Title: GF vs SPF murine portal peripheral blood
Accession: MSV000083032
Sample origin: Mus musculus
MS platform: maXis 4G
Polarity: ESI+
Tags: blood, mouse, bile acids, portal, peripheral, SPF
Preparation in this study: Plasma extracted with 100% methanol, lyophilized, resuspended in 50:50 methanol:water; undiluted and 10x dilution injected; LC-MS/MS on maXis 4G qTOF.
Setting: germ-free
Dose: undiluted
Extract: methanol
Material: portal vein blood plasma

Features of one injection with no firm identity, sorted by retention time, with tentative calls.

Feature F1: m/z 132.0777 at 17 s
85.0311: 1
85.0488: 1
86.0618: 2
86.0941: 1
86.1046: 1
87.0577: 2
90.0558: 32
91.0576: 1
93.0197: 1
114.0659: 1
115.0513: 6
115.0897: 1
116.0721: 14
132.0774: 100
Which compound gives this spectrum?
Mass differences fit NH3 to 115.0513. Low-mass fragments fit 90.0558 C3H8NO2+.

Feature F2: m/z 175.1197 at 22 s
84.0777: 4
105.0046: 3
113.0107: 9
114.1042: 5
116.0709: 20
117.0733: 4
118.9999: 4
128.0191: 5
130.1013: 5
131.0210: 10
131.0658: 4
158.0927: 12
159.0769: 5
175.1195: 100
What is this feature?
Low-mass fragments fit 158.0927 C6H12N3O2+, 116.0709 C5H10NO2+.

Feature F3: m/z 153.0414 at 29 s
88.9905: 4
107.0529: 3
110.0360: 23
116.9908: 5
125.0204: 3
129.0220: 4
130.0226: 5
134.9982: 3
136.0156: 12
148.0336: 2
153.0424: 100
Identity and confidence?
Mass differences fit NH3 to 136.0156, HNCO to 110.0360.

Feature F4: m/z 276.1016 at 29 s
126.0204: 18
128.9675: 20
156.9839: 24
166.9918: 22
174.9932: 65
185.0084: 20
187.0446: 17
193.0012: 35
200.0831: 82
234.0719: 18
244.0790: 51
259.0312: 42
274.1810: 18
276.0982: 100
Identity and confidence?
No confident match or formula.

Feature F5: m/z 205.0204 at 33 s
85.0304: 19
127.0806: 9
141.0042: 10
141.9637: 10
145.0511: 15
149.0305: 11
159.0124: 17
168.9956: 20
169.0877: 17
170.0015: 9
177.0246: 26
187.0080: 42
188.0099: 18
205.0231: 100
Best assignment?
Mass differences fit CH2O2 + H2O to 141.0042.

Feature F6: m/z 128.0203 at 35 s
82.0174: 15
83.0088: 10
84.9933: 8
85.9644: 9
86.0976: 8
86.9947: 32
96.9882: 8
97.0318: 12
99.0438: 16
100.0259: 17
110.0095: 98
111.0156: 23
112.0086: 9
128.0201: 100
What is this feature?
Mass differences fit H2O to 110.0095, CO to 100.0259.

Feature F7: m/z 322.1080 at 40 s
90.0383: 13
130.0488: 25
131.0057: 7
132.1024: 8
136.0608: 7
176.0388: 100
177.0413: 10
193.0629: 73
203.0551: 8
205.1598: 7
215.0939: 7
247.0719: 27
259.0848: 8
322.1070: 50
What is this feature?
Low-mass fragments fit 132.1024 C6H14NO2+.

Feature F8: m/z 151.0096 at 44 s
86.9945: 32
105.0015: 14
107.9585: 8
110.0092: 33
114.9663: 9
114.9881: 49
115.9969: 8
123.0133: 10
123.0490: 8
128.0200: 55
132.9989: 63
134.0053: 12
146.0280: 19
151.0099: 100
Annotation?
Mass differences fit H2O to 132.9989, 2 H2O to 114.9881, CH2O2 + H2O to 86.9945.

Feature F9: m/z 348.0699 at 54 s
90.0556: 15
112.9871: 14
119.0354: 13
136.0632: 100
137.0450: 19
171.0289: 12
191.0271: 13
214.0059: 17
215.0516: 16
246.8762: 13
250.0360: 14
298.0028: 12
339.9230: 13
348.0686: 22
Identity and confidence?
Likely formula C10H14N5O7P ([M+H]+, ion C10H15N5O7P+). Confidence 0.72.
Structure candidates for C10H14N5O7P [M+H]+, most likely first: adenosine 5'-monophosphate, Nc1ncnc2c1ncn2C1OC(COP(=O)(O)O)C(O)C1O 0.07; 2'-Adenylic acid, Nc1ncnc2c1ncn2C1OC(CO)C(O)C1OP(=O)(O)O 0.04; 7-(5-O-phosphono-ribofuranosyl)-7H-purin-2-amine, N=c1nc2ncn(C3OC(COP(=O)(O)O)C(O)C3O)c2c[nH]1 0.04; other 0.85
Assigned peaks: 90.0556 C3H8NO2+; 112.9871 C4HO4+; 119.0354 C5H3N4+; 250.0360 C7H11N2O6P+•; 348.0686 precursor

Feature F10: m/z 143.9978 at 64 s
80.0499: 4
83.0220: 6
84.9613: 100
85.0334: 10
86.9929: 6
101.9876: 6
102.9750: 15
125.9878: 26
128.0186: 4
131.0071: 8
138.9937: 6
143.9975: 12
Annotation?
Reads as inorganic or metal-containing ion. Confidence 0.80.

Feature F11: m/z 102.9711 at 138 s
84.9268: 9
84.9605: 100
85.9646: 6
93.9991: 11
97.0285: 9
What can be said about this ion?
Reads as inorganic or metal-containing ion. A better scan would help confirm this. Confidence 0.78.

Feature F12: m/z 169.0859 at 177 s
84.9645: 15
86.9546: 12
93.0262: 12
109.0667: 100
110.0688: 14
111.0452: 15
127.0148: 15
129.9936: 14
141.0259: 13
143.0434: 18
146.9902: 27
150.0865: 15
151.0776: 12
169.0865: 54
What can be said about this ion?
Ion formula probably C9H13O3+. Some main peaks are unassigned, so the spectrum may be mixed.

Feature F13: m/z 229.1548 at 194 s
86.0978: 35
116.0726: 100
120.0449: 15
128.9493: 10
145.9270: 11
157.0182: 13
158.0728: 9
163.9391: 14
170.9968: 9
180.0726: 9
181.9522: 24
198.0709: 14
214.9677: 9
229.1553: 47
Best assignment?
Ion formula probably C11H21N2O3+. This spectrum alone may not be enough to confirm it. Some main peaks are unassigned, so the spectrum may be mixed.

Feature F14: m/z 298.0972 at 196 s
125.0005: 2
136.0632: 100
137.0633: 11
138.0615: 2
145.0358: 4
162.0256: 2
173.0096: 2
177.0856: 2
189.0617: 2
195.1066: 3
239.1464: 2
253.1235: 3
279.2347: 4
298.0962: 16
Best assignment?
Tentatively 5'-methylthioadenosine, CSCC1OC(n2cnc3c(N)ncnc32)C(O)C1O or a related isomer (C11H15N5O3S, [M+H]+). Confidence 0.66.
Structure candidates for C11H15N5O3S [M+H]+, most likely first: 5'-methylthioadenosine, CSCC1OC(n2cnc3c(N)ncnc32)C(O)C1O 0.29; other 0.71
Assigned peaks: 136.0632 C5H6N5+ loss of C6H10O3S; 137.0633 C5H13O2S+ loss of C6H3N5O; 298.0962 precursor

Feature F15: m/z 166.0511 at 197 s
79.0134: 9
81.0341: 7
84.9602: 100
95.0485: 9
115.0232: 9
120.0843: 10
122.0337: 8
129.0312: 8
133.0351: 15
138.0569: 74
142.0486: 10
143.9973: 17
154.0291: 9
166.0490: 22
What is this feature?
Mass differences fit CO to 138.0569. Low-mass fragments fit 81.0341 C5H5O+.
